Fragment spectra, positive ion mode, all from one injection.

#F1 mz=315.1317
{"ms2": [[70.0648, 4, "C4H8N+"], [84.0805, 3], [86.0963, 6, "C5H12N+"], [100.0754, 6, "C5H10NO+"], [120.0807, 100, "C8H10N+"], [121.0841, 82], [122.0874, 28], [156.1023, 6, "C8H14NO2+"], [156.1383, 70, "C9H18NO+"], [167.0906, 5], [168.0633, 34, "C6H11NNaO3+"], [188.1856, 3], [232.0410, 3], [315.1311, 4, "C15H20N2NaO4+ (precursor)"]]}
Identity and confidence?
Tentative composition C15H20N2NaO4+. The call may need more than this one scan. Estimated probability 0.61. tR 4.2 min.

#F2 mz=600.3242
{"ms2": [[84.0440, 2], [86.0960, 8, "C5H12N+"], [172.1462, 2], [197.1278, 10, "C10H17N2O2+"], [199.1073, 38, "C9H15N2O3+"], [215.1392, 14, "C10H19N2O3+"], [227.1026, 59, "C10H15N2O4+"], [243.1341, 24, "C11H19N2O4+"], [245.1126, 2], [261.1439, 5, "C11H21N2O5+"], [322.1776, 2], [340.1873, 5, "C16H26N3O5+"], [354.1665, 4], [358.1971, 100, "C16H28N3O6+"], [358.2486, 4, "C21H32N3O2+"], [382.7091, 2], [543.7661, 2]]}
Which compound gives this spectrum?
C27H46N5O10+; most likely C27H45N5O10 as [M+H]+. No structure assigned. Estimated probability 0.76. tR 4.5 min.
Candidates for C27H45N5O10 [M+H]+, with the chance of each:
- CCC(C)C(NC(=O)C(N)CCC(=O)O)C(=O)NC(CCC(=O)O)C(=O)N1CCCC1C(=O)NC(CC(C)C)C(=O)O (in silico) 0.09
- CCC(C)C(NC(=O)C(N)CCC(=O)O)C(=O)NC(CCC(=O)O)C(=O)NC(CC(C)C)C(=O)N1CCCC1C(=O)O (in silico) 0.06
- something else 0.85

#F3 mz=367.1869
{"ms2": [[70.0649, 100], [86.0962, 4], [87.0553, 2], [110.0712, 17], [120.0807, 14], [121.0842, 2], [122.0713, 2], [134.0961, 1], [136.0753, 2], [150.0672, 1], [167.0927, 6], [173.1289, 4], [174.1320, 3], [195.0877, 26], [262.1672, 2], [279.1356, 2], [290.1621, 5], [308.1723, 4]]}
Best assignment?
By mass alone: 167.0927 C7H11N4O+, 120.0807 C8H10N+, 110.0712 C5H8N3+, 70.0649 C4H8N+. Commonly read as 110.0712 (histidine immonium), 70.0649 (proline immonium), though other structures fit. tR 4.4 min.

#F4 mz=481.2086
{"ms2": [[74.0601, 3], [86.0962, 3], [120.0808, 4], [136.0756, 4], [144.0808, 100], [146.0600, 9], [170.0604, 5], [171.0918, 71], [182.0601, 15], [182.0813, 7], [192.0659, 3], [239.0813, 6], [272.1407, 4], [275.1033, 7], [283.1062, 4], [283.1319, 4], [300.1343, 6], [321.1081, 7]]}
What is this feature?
By mass alone: 171.0918 C11H11N2+, 144.0808 C10H10N+. Ranked ion formulas (unconfirmed): C25H29N4O6+ 0.18. tR 4.3 min.

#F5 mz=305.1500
{"ms2": [[65.0089, 2], [83.0488, 43, "C5H7O+"], [86.0960, 14, "C5H12N+"], [100.0213, 15], [132.1016, 5, "C6H14NO2+"], [146.0271, 5], [172.0794, 3], [173.2183, 2], [174.0661, 12], [205.0965, 3], [206.0814, 12, "C11H12NO3+ (C5H9NO lost)"], [213.1050, 7], [223.0828, 3], [223.1078, 100, "C11H15N2O3+ (C5H6O lost)"], [224.0919, 70, "C11H14NO4+ (C5H7N lost)"], [259.1116, 4]]}
Annotation?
Tentative composition C16H21N2O4+. Estimated probability 0.57. tR 4.3 min.

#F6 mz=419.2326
{"ms2": [[70.0649, 78, "C4H8N+"], [72.0806, 5, "C4H10N+"], [84.0444, 6, "C4H6NO+"], [84.0805, 43, "C5H10N+"], [86.0961, 17, "C5H12N+"], [104.0530, 9, "C4H10NS+"], [120.0807, 16, "C8H10N+"], [129.1021, 100, "C6H13N2O+"], [149.0225, 10, "C8H5O3+"], [177.1020, 9, "C10H13N2O+"], [215.1397, 45, "C10H19N2O3+"], [263.1402, 10], [270.1274, 26, "C12H20N3O2S+"], [349.1407, 8]]}
Best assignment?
Tentative composition C18H35N4O5S+. The call may need more than this one scan. Estimated probability 0.71. tR 4.1 min.

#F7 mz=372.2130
{"ms2": [[70.0650, 19, "C4H8N+"], [72.0806, 34, "C4H10N+"], [84.0442, 13, "C4H6NO+"], [84.0808, 10, "C5H10N+"], [86.0963, 62, "C5H12N+"], [96.0443, 23, "C5H6NO+"], [128.0708, 14, "C6H10NO2+"], [132.0807, 32, "C9H10N+"], [152.1071, 43, "C9H14NO+"], [165.1022, 34, "C9H13N2O+"], [170.1177, 51, "C9H16NO2+"], [193.0975, 16, "C10H13N2O2+"], [201.1393, 11, "C13H17N2+"], [213.1059, 100], [227.1396, 34, "C11H19N2O3+"], [241.1217, 12, "C16H17O2+"], [255.1342, 20, "C12H19N2O4+"], [259.1301, 13]]}
Best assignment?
Tentative composition C17H30N3O6+. This scan alone may not settle the call. Estimated probability 0.74. tR 4.1 min.

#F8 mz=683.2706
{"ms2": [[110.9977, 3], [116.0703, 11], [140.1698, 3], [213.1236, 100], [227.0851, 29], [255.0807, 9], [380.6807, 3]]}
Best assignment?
By mass alone: 116.0703 C5H10NO2+. Ranked ion formulas (unconfirmed): C24H47N2O20+ 0.32. tR 4.4 min.

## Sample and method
Organism or sample type: Amycolatopsis japonicum
Instrument: Orbitrap ID-X
Preparation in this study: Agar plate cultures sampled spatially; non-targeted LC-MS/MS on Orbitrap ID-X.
Sample metadata: setting: agar plate
Study: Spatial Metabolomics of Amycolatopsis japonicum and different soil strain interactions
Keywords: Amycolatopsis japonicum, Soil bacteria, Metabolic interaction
